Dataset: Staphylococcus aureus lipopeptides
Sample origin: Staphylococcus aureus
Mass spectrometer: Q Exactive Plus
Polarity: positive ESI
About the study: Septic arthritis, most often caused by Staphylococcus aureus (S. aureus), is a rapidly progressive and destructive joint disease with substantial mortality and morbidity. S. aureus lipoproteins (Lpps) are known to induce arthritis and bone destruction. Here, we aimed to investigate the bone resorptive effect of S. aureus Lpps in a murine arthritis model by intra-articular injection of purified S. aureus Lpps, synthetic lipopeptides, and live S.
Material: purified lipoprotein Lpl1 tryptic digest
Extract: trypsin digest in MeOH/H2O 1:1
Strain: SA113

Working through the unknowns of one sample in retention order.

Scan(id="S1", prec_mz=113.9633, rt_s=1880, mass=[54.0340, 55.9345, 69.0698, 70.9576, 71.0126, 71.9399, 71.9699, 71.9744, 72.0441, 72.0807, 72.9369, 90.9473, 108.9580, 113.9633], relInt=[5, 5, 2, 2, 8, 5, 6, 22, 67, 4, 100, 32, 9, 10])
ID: Likely inorganic or metal-containing ion.

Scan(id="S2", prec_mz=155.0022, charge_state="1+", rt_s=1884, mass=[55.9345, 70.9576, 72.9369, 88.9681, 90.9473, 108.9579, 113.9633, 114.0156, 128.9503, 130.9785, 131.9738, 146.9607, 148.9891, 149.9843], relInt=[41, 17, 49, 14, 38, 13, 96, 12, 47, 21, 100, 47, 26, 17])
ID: Likely inorganic or metal-containing ion.

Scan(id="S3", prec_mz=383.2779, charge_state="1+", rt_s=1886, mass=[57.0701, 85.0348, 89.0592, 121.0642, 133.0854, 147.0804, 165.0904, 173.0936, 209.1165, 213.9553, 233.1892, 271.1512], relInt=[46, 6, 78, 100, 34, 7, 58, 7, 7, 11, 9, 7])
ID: Tentatively Triton X-45(n=4), CC(C)(C)CC(C)(C)c1ccc(OCCOCCOCCOCCO)cc1 or a related isomer (C22H38O5, [M+H]+).
Candidates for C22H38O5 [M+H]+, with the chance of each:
- Triton X-45(n=4), CC(C)(C)CC(C)(C)c1ccc(OCCOCCOCCOCCO)cc1 43%
- none of these 57%
Peak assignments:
- 233.1892 = C16H25O+
- 209.1165 = C12H17O3+
- 165.0904 = C10H13O2+
- 147.0804 = C10H11O+
- 121.0642 = C8H9O+
- 57.0701 = C4H9+

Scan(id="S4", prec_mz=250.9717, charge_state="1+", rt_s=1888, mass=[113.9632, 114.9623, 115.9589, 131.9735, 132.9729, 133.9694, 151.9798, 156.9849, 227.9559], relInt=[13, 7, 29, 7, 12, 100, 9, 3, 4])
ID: Likely inorganic or metal-containing ion.

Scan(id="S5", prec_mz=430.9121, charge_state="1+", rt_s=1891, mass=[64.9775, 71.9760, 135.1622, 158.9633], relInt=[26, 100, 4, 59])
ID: Likely inorganic or metal-containing ion.

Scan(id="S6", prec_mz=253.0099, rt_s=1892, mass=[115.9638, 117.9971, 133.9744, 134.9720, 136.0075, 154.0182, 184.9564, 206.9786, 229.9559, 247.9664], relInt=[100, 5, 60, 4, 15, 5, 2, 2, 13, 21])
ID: Likely inorganic or metal-containing ion.

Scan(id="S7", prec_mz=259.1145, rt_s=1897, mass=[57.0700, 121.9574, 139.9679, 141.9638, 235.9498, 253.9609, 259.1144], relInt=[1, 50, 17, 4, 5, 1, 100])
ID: Likely inorganic or metal-containing ion.

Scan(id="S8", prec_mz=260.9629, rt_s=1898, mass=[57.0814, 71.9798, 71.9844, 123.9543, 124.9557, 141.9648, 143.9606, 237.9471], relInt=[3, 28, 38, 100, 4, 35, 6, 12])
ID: Likely inorganic or metal-containing ion.
